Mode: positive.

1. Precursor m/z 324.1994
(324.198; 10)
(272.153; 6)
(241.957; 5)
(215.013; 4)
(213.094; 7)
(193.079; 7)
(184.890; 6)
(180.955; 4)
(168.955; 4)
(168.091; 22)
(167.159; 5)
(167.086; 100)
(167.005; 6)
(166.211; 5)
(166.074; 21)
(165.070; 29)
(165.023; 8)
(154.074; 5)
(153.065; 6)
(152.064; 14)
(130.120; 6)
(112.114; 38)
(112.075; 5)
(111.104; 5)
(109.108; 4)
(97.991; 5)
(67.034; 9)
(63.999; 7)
Likely formula C21H25NO2 ([M+H]+, ion C21H26NO2+). Confidence 0.76. Eluted at 217 s.
Peak formulas, by exact mass: 112.075 C6H10NO+; 112.114 C7H14N+; 165.070 C13H9+; 167.086 C13H11+; 324.198 C21H26NO2+ (precursor)

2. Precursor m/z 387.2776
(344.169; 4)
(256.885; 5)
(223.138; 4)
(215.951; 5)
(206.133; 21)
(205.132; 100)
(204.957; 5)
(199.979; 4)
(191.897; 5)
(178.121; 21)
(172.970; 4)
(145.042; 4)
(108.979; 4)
Ion formula probably C20H36N4NaO2+. This scan alone may not settle the call. Confidence 0.90. Eluted at 225 s.

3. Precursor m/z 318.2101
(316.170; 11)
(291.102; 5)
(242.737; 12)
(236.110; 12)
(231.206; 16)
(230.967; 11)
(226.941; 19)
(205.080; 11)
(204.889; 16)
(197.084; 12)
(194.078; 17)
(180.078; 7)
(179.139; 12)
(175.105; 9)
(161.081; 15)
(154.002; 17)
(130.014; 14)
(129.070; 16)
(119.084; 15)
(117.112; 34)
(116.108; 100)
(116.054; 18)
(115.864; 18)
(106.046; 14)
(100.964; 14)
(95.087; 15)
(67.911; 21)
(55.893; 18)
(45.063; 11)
Ion formula probably C19H28NO3+. This scan alone may not settle the call. Some main peaks are unassigned, so the spectrum may be mixed. Eluted at 228 s.

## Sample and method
Acquired on: maXis
Run type: standard
Dose: 10 µM
Extract: methanol
Title: NIH Pharmacologically Active Library
Repository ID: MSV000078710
